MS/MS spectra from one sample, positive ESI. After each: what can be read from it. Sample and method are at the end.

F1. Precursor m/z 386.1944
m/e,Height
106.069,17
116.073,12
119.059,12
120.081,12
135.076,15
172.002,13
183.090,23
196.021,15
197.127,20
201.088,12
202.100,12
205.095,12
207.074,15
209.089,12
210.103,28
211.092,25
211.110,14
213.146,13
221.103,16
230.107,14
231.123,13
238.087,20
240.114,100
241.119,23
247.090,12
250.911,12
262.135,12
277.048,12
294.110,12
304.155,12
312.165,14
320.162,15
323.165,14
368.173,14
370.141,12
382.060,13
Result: Small ions: 120.081 C8H10N+, 116.073 C5H10NO2+. Candidate ion formulas, none certain: C17H28N3O7+ 0.12. RT 7.3 min.

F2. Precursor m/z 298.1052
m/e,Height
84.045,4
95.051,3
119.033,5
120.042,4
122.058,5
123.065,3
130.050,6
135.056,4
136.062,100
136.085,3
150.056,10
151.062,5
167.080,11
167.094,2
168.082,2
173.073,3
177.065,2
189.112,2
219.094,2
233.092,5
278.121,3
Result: Candidate ion formulas, none certain: C12H16N3O6+ 0.38. RT 6.2 min.

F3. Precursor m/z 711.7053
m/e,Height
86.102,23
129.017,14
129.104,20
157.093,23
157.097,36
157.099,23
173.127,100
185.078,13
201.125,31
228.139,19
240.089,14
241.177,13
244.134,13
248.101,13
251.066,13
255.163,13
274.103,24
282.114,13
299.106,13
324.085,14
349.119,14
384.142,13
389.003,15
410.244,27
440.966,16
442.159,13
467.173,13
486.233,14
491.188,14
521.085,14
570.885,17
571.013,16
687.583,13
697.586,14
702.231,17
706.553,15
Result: Candidate ion formulas, none certain: C44H91N2O4+ 0.12. RT 6.7 min.

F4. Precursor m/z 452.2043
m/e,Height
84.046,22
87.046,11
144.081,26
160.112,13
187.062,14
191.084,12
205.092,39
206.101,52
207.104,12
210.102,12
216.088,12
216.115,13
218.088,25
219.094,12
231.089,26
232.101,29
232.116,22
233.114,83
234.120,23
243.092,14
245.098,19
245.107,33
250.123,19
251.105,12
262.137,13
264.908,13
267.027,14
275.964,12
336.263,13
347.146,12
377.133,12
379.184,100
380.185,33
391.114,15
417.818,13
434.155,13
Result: Small ions: 87.046 C4H7O2+, 84.046 C4H6NO+. Candidate ion formulas, none certain: C25H30N3O3S+ 0.21. RT 6.8 min.

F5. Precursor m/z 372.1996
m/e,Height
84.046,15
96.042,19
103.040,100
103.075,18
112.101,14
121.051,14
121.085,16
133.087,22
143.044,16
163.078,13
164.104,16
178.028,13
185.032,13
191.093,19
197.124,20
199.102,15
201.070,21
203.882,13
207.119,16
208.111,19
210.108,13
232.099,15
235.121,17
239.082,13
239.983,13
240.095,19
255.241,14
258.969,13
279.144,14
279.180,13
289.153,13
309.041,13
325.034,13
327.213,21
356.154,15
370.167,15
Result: Small ions: 143.044 C5H7N2O3+, 121.085 C5H13O3+, 84.046 C4H6NO+. RT 7.1 min.

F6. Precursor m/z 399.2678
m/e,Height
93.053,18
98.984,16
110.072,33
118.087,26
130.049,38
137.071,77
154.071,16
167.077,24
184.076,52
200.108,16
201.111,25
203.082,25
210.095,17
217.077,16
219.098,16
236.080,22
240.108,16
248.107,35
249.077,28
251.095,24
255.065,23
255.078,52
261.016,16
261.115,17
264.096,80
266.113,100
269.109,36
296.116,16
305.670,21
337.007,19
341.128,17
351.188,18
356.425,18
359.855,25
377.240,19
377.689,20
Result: Small ions: 118.087 C5H12NO2+, 93.053 C3H9O3+. RT 8.2 min.

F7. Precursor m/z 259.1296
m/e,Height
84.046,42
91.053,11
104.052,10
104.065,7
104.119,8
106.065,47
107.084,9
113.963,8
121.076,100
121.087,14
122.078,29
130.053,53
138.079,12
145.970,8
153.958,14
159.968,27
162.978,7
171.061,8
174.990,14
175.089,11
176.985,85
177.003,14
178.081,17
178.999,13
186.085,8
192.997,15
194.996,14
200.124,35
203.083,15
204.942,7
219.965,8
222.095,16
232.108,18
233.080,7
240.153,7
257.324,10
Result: Small ions: 104.119 C4H14N3+, 84.046 C4H6NO+. RT 6.4 min.

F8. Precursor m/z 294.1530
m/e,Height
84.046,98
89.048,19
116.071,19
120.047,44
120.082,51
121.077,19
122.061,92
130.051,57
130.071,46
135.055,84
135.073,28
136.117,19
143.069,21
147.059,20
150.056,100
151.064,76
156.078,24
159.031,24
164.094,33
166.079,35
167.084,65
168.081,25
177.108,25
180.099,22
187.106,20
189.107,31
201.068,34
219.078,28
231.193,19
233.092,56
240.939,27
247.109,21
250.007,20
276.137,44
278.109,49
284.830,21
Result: Small ions: 116.071 C5H10NO2+, 84.046 C4H6NO+. RT 6.1 min.
